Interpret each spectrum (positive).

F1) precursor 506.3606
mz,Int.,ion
60.082,7,C3H10N+
67.055,1,
71.074,2,
81.071,2,
86.097,21,C5H12N+
95.086,2,
104.107,100,C5H14NO+
105.111,2,
125.000,10,C2H6O4P+
184.073,22,C5H15NO4P+
364.293,1,
506.360,41,precursor
Result: Likely the lipid LPC O-18:2 (C26H52NO6P, [M+H]+). tR 3.8 min.

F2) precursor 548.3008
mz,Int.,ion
69.034,3,
83.050,3,
85.029,2,
86.097,4,
91.055,3,
104.107,9,
105.111,2,
107.086,2,
111.044,3,
119.086,100,C9H11+
120.089,3,
133.065,14,C9H9O+
135.080,4,
184.073,10,
185.077,3,
263.127,7,
397.201,2,
531.274,11,C33H39O6+
Result: Ion formula probably C33H42NO6+. tR 3.8 min.

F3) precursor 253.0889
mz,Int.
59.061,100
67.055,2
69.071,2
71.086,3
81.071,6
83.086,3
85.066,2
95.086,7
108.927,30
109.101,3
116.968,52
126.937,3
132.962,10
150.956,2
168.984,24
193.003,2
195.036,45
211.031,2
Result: Fragments with one fitting formula: 95.086 C7H11+, 81.071 C6H9+. tR 3.8 min.

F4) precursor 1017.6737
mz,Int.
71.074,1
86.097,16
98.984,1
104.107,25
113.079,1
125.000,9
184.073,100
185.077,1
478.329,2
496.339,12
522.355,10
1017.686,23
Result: Fragments with one fitting formula: 104.107 C5H14NO+, 86.097 C5H12N+. tR 3.9 min.

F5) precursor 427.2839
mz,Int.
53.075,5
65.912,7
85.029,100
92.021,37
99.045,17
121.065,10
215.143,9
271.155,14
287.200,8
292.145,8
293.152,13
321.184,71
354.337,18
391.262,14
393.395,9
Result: Ion formula probably C27H39O4+. This ion alone may not settle the call. tR 3.8 min.

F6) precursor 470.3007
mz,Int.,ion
71.086,2,
86.097,23,C5H12N+
92.022,1,
99.081,1,
111.043,1,
143.070,5,
146.981,100,C2H5NaO4P+
151.111,2,
161.080,1,
206.056,1,
267.194,2,
398.364,2,
411.226,7,
470.300,60,precursor
Result: Ion formula probably C23H46NNaO5P+. This ion alone may not settle the call. tR 3.8 min.

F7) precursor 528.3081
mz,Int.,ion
57.071,39,C4H9+
59.050,9,C3H7O+
62.061,22,C2H8NO+
71.086,35,C5H11+
81.070,9,C6H9+
85.102,28,C6H13+
86.097,18,C5H12N+
89.060,19,
91.055,10,C7H7+
92.021,19,
95.086,10,C7H11+
101.060,19,C5H9O2+
104.107,100,C5H14NO+
129.055,23,C6H9O3+
311.258,20,
387.287,51,
469.268,51,
510.300,31,C27H45NO6P+
Result: C27H47NO7P+; most likely C27H46NO7P as [M+H]+. No structure assigned. Likely class: Glycerophospholipids. tR 3.8 min.

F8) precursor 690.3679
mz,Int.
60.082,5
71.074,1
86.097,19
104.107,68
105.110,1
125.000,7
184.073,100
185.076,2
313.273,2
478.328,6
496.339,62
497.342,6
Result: Fragments with one fitting formula: 104.107 C5H14NO+, 86.097 C5H12N+. tR 3.8 min.

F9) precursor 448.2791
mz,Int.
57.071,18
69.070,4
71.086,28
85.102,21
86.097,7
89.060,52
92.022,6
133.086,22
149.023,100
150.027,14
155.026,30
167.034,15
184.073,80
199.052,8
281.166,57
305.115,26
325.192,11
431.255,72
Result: Fragments with one fitting formula: 149.023 C8H5O3+, 133.086 C6H13O3+, 89.060 C4H9O2+, 86.097 C5H12N+, 85.102 C6H13+, 71.086 C5H11+. tR 3.9 min.

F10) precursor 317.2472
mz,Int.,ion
67.055,26,C5H7+
81.070,25,C6H9+
91.055,29,C7H7+
93.070,16,C7H9+
105.070,34,C8H9+
117.070,18,C9H9+
119.086,26,C9H11+
129.070,18,C10H9+
131.085,36,C10H11+
133.101,15,C10H13+
145.101,28,C11H13+
157.101,15,C12H13+
159.116,14,C12H15+
183.117,16,
201.127,18,C14H17O+
267.211,16,C20H27+
285.221,41,
317.247,100,precursor
Result: Composition C21H33O2+; not identified further. tR 3.8 min.

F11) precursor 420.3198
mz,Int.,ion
55.055,1,
67.055,2,
69.071,3,
71.086,2,
95.061,3,
95.086,3,
97.102,1,
98.979,1,
98.985,5,
109.101,2,
110.071,100,C5H8N3+
121.101,1,
149.024,2,
155.010,8,
156.077,60,C6H10N3O2+
175.070,1,
200.188,1,
420.322,50,precursor
Result: Tentatively the lipid FA 18:1 amide of histidine (C24H41N3O3, [M+H]+). tR 3.9 min.

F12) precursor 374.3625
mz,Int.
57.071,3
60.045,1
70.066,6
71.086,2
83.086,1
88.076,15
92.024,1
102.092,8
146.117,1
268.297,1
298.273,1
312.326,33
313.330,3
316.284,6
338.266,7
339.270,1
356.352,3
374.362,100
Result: Composition C22H48NO3+; not identified further. tR 3.8 min.

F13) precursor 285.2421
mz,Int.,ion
57.071,24,C4H9+
60.081,21,
67.055,27,C5H7+
69.071,40,C5H9+
71.086,30,C5H11+
81.070,30,C6H9+
83.086,31,C6H11+
85.065,19,C5H9O+
95.086,41,C7H11+
97.102,34,C7H13+
99.081,16,C6H11O+
109.101,26,C8H13+
111.117,16,C8H15+
116.968,19,
123.117,21,C9H15+
135.117,18,C10H15+
217.194,22,
271.226,100,
Result: C17H33O3+; most likely C17H32O3 as [M+H]+. No structure assigned. tR 3.7 min.
Structure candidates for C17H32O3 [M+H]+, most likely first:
  0.10 methyl 12-oxohexadecanoate, CCCCC(=O)CCCCCCCCCCC(=O)OC
  0.03 methyl 11-oxohexadecanoate, CCCCCC(=O)CCCCCCCCCC(=O)OC
  0.87 none of these

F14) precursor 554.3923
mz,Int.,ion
57.071,2,
60.081,5,C3H10N+
73.029,1,
86.097,20,C5H12N+
104.107,75,C5H14NO+
105.111,1,
125.000,6,C2H6O4P+
184.073,100,C5H15NO4P+
313.274,1,
478.329,5,C24H49NO6P+
496.265,1,
496.340,75,C24H51NO7P+
496.398,1,
496.414,2,
497.345,6,
Result: C26H57N3O7P+; most likely C26H53N2O7P as [M+NH4]+. No structure assigned. tR 3.8 min.

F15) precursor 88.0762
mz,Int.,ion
58.066,1,
70.066,30,C4H8N+
71.050,1,
71.069,1,
72.045,11,C3H6NO+
72.081,1,
72.999,2,
88.076,100,precursor
Result: C4H10NO+; most likely C4H9NO as [M+H]+. No structure assigned. tR 3.7 min.

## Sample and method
Organism: Homo sapiens
Mass spectrometer: Q-Exactive MS
Study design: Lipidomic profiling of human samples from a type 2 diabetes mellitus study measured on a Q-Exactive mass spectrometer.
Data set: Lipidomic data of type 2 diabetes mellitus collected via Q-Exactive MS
